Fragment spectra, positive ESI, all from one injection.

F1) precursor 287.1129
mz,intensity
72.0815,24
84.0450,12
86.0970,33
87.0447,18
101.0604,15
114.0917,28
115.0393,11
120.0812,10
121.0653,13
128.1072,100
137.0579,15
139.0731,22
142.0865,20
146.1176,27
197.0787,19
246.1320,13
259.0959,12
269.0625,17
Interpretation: Small ions: 142.0865 C7H12NO2+, 128.1072 C7H14NO+, 121.0653 C8H9O+, 120.0812 C8H10N+, 115.0393 C5H7O3+, 114.0917 C6H12NO+, 101.0604 C5H9O2+, 87.0447 C4H7O2+, 86.0970 C5H12N+, 84.0450 C4H6NO+, 72.0815 C4H10N+. Formula: undetermined. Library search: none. Elutes at 532 s.

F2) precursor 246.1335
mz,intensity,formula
70.0658,59,C4H8N+
71.0862,9,C5H11+
84.0450,36,C4H6NO+
85.1018,8,C6H13+
86.0969,9,C5H12N+
88.0762,100,C4H10NO+
98.0604,23,C5H8NO+
102.0917,29,C5H12NO+
106.0866,57,C4H12NO2+
116.0708,29,C5H10NO2+
120.0809,10,C8H10N+
121.0844,10,
144.0655,52,C6H10NO3+
158.0811,11,C7H12NO3+ (loss of C4H8O2)
176.0917,16,C7H14NO4+ (loss of C4H6O)
186.1127,13,C9H16NO3+ (loss of C2H4O2)
202.2165,7,
228.2322,48,
Interpretation: C11H20NO5+; most likely C11H19NO5 as [M+H]+. No structure assigned. Elutes at 539 s.
Ranked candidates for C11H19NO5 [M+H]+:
  0.05 2-(butanoylamino)-5-ethoxy-5-oxopentanoic acid, CCCC(=O)NC(CCC(=O)OCC)C(=O)O
  0.05 dimethyl (2R)-2-(butanoylamino)pentanedioate, CCCC(=O)NC(CCC(=O)OC)C(=O)OC
  0.90 none of these

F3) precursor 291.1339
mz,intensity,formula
72.0451,10,C3H6NO+
84.0450,5,C4H6NO+
86.0606,100,C4H8NO+
86.0970,3,
91.0547,3,
105.0702,3,
114.0553,28,C5H8NO2+
120.0810,69,C8H10N+
121.0652,3,
121.0844,8,
128.0708,7,C6H10NO2+
148.0394,4,C8H6NO2+
166.0864,5,C9H12NO2+
180.1020,19,C10H14NO2+
233.1209,3,
234.1120,3,
247.1445,7,C14H19N2O2+ (loss of CO2)
251.1398,3,
Interpretation: C15H19N2O4+; most likely C15H18N2O4 as [M+H]+. No structure assigned. Elutes at 543 s.

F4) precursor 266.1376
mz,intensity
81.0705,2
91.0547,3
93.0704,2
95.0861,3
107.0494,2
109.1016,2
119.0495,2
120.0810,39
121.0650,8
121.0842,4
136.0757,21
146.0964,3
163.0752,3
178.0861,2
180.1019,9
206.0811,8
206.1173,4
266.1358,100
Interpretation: Precursor loses C2H4O2 to 206.1173, C6H10O4 to 120.0810. Small ions: 146.0964 C10H12N+, 136.0757 C8H10NO+, 121.0650 C8H9O+, 120.0810 C8H10N+, 109.1016 C8H13+, 107.0494 C7H7O+, 95.0861 C7H11+, 93.0704 C7H9+, 91.0547 C7H7+, 81.0705 C6H9+. Formula: undetermined. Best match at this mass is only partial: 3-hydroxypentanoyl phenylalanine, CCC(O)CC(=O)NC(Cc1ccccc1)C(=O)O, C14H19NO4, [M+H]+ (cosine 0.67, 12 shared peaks). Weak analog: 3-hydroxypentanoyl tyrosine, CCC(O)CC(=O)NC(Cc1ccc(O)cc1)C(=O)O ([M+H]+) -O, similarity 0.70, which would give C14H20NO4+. Elutes at 545 s.

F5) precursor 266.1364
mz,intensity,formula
81.0705,2,C6H9+
91.0547,4,C7H7+
93.0704,2,C7H9+
95.0860,2,C7H11+
102.0553,2,C4H8NO2+
107.0494,2,C7H7O+
110.0603,2,C6H8NO+
119.0492,2,C8H7O+
120.0810,23,C8H10N+
121.0650,12,C8H9O+
136.0757,20,C8H10NO+
163.0755,2,C10H11O2+
178.0498,3,
178.0858,3,C10H12NO2+ (loss of C2H9NaO2)
180.1019,6,C10H14NO2+ (loss of C2H7NaO2)
206.0811,7,
206.1173,2,C12H16NO2+ (loss of H5NaO2)
266.1365,100,C12H21NNaO4+ precursor
Interpretation: C12H21NNaO4+; most likely C12H21NO4 as [M+Na]+. No structure assigned. Class: Carboxylic acids and derivatives. This scan alone may not settle the call. Elutes at 546 s.

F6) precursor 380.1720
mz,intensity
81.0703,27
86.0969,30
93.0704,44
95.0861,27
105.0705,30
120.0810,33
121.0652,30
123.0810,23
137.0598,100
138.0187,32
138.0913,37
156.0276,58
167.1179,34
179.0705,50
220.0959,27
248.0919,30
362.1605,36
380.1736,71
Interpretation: Small ions: 123.0810 C8H11O+, 121.0652 C8H9O+, 120.0810 C8H10N+, 105.0705 C8H9+, 95.0861 C7H11+, 93.0704 C7H9+, 86.0969 C5H12N+, 81.0703 C6H9+. Formula: undetermined. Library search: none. Elutes at 548 s.

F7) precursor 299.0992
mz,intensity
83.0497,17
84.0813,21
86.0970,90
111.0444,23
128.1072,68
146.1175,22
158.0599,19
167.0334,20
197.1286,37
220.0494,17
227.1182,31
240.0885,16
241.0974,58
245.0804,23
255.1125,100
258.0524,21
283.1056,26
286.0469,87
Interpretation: Small ions: 128.1072 C7H14NO+, 111.0444 C6H7O2+, 86.0970 C5H12N+, 84.0813 C5H10N+, 83.0497 C5H7O+. Formula: undetermined. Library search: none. Elutes at 552 s.

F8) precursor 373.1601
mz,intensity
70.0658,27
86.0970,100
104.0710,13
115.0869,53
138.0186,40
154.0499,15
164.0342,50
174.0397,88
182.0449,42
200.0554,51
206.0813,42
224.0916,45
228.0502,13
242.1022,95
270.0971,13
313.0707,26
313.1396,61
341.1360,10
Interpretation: Precursor loses C2H4O2 to 313.1396. Small ions: 115.0869 C5H11N2O+, 104.0710 C4H10NO2+, 86.0970 C5H12N+, 70.0658 C4H8N+. Candidate ion formulas, none certain: C16H25N2O8+ (96% of fragment height). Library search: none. Elutes at 573 s.

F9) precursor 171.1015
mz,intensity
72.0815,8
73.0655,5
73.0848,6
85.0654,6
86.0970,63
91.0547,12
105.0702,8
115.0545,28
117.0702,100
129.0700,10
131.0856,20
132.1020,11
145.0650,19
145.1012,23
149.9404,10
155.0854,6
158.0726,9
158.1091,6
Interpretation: Precursor loses 3 H2O to 117.0702. Small ions: 105.0702 C8H9+, 85.0654 C5H9O+, 73.0655 C4H9O+. Formula: undetermined. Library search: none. Elutes at 576 s.

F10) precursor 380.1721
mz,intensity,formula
76.0221,16,
95.0496,15,C6H7O+
105.0702,15,C8H9+
136.0427,47,
138.0913,79,C8H12NO+
159.1167,33,C12H15+
161.0596,20,C10H9O2+
177.0546,37,C10H9O3+
178.0531,25,
189.0910,21,C12H13O2+
203.1066,25,C13H15O2+
207.0650,39,C11H11O4+
248.0915,100,C13H14NO4+
316.1541,16,C18H22NO4+ (loss of CH2O2 + H2O)
334.1645,26,C18H24NO5+ (loss of CH2O2)
344.1489,41,C19H22NO5+ (loss of 2 H2O)
362.1597,24,C19H24NO6+ (loss of H2O)
380.1706,35,C19H26NO7+ precursor
Interpretation: C19H26NO7+; most likely C19H25NO7 as [M+H]+. No structure assigned. Elutes at 589 s.

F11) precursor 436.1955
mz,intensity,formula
81.0705,3,C6H9+
86.0970,4,C5H12N+
91.0544,2,C7H7+
101.0601,3,C5H9O2+
105.0704,5,C8H9+
119.0494,8,C8H7O+
120.0809,4,C8H10N+
170.0600,4,C11H8NO+
180.1025,2,C10H14NO2+
233.1289,4,
288.1206,4,C14H19NNaO4+
289.1045,3,C14H18NaO5+
302.1362,27,C15H21NNaO4+
305.1226,4,
374.1943,16,C19H29NNaO5+ (loss of CH2O3)
390.1891,3,C19H29NNaO6+ (loss of CH2O2)
418.1463,2,
436.1939,100,C20H31NNaO8+ precursor
Interpretation: Tentative composition C20H31NNaO8+. Elutes at 591 s.

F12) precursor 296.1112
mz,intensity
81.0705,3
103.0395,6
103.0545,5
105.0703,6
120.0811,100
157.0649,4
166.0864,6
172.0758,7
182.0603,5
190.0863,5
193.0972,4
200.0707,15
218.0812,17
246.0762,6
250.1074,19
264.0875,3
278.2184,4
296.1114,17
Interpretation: Precursor loses CH2O2 to 250.1074. Small ions: 120.0811 C8H10N+, 105.0703 C8H9+, 103.0545 C8H7+, 103.0395 C4H7O3+. Formula: undetermined. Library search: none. Elutes at 593 s.

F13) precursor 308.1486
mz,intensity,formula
79.0547,3,
84.0450,7,C4H6NO+
98.0605,7,C5H8NO+
103.0547,3,
105.0703,100,C8H9+
106.0737,5,
116.0709,10,C5H10NO2+
120.0811,35,C8H10N+
121.0846,4,
144.0654,2,
145.0284,4,C9H5O2+
158.0813,8,C7H12NO3+
162.0913,11,C10H12NO+
166.0865,3,
177.0546,9,C10H9O3+
186.0762,4,
234.1124,4,
308.1525,12,C16H22NO5+ precursor
Interpretation: Tentative composition C16H22NO5+. This scan alone may not settle the call. Elutes at 595 s.

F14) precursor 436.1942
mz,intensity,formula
86.0970,15,C5H12N+
91.0547,13,C7H7+
105.0703,16,C8H9+
115.0394,18,C5H7O3+
119.0495,13,C8H7O+
120.0811,10,C8H10N+
121.0651,16,C8H9O+
123.0443,14,C7H7O2+
128.0344,12,C5H6NO3+
136.0758,100,C8H10NO+
147.0442,9,C9H7O2+
165.0547,45,C9H9O3+
168.1023,9,C9H14NO2+
182.0813,63,C9H12NO3+
196.0970,14,C10H14NO3+
228.1232,24,C11H18NO4+
303.1396,32,
419.2788,9,
Interpretation: Tentative composition C20H31NNaO8+. This ion alone may not settle the call. Elutes at 596 s.

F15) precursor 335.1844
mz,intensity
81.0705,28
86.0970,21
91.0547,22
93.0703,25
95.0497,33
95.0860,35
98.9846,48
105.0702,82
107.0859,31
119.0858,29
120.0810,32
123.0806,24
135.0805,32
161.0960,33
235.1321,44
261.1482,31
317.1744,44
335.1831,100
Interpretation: Precursor loses H2O to 317.1744. Small ions: 135.0805 C9H11O+, 123.0806 C8H11O+, 120.0810 C8H10N+, 119.0858 C9H11+, 107.0859 C8H11+, 105.0702 C8H9+, 95.0860 C7H11+, 95.0497 C6H7O+, 93.0703 C7H9+, 91.0547 C7H7+, 86.0970 C5H12N+, 81.0705 C6H9+. Candidate ion formulas, none certain: C14H28ClN4O3+ (100% of fragment height). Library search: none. Elutes at 607 s.

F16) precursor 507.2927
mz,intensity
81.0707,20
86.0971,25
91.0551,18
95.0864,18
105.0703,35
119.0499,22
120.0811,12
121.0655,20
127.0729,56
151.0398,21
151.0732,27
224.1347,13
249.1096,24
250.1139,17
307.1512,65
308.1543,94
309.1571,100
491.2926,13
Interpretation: Small ions: 121.0655 C8H9O+, 120.0811 C8H10N+, 105.0703 C8H9+, 91.0551 C7H7+, 86.0971 C5H12N+, 81.0707 C6H9+. Formula: undetermined. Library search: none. Elutes at 607 s.

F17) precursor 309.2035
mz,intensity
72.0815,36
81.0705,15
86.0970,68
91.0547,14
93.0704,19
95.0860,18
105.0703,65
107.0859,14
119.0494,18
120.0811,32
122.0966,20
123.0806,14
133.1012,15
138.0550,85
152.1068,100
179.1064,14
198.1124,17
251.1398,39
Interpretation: Small ions: 122.0966 C8H12N+, 120.0811 C8H10N+, 107.0859 C8H11+, 105.0703 C8H9+, 95.0860 C7H11+, 93.0704 C7H9+, 91.0547 C7H7+, 86.0970 C5H12N+, 81.0705 C6H9+, 72.0815 C4H10N+. Formula: undetermined. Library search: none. Elutes at 608 s.

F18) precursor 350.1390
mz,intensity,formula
86.0606,40,C4H8NO+
105.0703,38,C8H9+
136.0394,34,C7H6NO2+
154.0499,18,C7H8NO3+
169.1008,15,C13H13+
170.0449,20,C7H8NO4+
197.0962,17,C14H13O+
221.0961,20,C16H13O+
223.1126,25,C16H15O+
235.1118,20,C17H15O+
237.0907,24,C16H13O2+
249.0912,32,C17H13O2+
251.1070,45,C17H15O2+ (loss of C4H5NO2)
304.1321,32,
306.1485,22,C20H20NO2+ (loss of CO2)
322.1431,59,
332.1266,29,
350.1403,100,C21H20NO4+ precursor
Interpretation: Ion formula C21H20NO4+; adduct and structure open. Elutes at 612 s.

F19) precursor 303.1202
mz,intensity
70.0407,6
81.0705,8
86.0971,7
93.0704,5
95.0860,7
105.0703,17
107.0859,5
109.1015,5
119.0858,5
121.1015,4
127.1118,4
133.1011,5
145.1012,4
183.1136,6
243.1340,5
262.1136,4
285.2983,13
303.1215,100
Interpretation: Small ions: 145.1012 C11H13+, 133.1011 C10H13+, 127.1118 C8H15O+, 121.1015 C9H13+, 119.0858 C9H11+, 109.1015 C8H13+, 107.0859 C8H11+, 105.0703 C8H9+, 95.0860 C7H11+, 93.0704 C7H9+, 86.0971 C5H12N+, 81.0705 C6H9+. Formula: undetermined. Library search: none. Elutes at 613 s.

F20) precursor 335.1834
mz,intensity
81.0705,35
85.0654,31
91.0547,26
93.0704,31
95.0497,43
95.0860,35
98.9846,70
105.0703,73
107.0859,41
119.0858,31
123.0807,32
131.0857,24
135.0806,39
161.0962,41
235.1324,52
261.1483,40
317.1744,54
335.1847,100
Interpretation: Precursor loses H2O to 317.1744. Small ions: 135.0806 C9H11O+, 131.0857 C10H11+, 123.0807 C8H11O+, 119.0858 C9H11+, 107.0859 C8H11+, 105.0703 C8H9+, 95.0860 C7H11+, 95.0497 C6H7O+, 93.0704 C7H9+, 91.0547 C7H7+, 85.0654 C5H9O+, 81.0705 C6H9+. Candidate ion formulas, none certain: C17H28NaO5+ (80% of fragment height). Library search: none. Elutes at 619 s.

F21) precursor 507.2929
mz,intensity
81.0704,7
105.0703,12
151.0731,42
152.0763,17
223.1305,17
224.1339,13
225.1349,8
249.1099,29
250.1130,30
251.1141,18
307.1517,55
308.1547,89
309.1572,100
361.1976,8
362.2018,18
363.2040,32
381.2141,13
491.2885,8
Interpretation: Small ions: 105.0703 C8H9+, 81.0704 C6H9+. Formula: undetermined. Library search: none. Elutes at 623 s.

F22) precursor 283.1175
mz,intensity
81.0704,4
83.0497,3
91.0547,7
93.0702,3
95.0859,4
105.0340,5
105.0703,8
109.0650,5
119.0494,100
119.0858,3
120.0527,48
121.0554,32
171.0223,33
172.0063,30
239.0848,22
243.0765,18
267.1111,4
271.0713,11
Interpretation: Ion formula C14H19O6+; adduct and structure open. This scan alone may not settle the call. Some main peaks are unassigned, so the spectrum may be mixed. Elutes at 636 s.

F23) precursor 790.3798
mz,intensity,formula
83.0496,2,
85.0290,2,
93.0704,8,C7H9+
105.0703,100,C8H9+
106.0736,21,
111.0443,3,
119.0494,3,
121.0650,34,C8H9O+
122.0684,9,
129.0549,5,C6H9O3+
147.0653,5,C6H11O4+
267.1224,6,C14H19O5+
387.1799,13,C22H27O6+
388.1837,12,
404.1688,7,
405.1693,4,
409.1620,17,
410.1654,13,C16H28NO11+
Interpretation: C44H56NO12+; most likely C22H26O6 as [2M+NH4]+. No structure assigned. This ion alone may not settle the call. Elutes at 643 s.

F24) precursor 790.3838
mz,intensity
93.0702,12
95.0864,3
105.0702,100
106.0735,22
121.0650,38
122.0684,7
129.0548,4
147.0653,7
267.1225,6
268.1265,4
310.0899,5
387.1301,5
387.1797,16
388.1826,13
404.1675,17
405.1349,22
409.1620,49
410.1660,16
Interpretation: Small ions: 121.0650 C8H9O+, 105.0702 C8H9+, 93.0702 C7H9+. Formula: undetermined. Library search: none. Elutes at 645 s.

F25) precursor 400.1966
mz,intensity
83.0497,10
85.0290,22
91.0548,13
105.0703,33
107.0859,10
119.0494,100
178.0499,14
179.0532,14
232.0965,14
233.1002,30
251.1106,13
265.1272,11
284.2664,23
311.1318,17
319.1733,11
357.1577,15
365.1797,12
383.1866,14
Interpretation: Small ions: 107.0859 C8H11+, 105.0703 C8H9+, 91.0548 C7H7+, 85.0290 C4H5O2+, 83.0497 C5H7O+. Formula: undetermined. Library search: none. Elutes at 649 s.

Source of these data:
Source given for the study: Streptomyces
MS platform: Q Exactive
Extract: methanol
Study: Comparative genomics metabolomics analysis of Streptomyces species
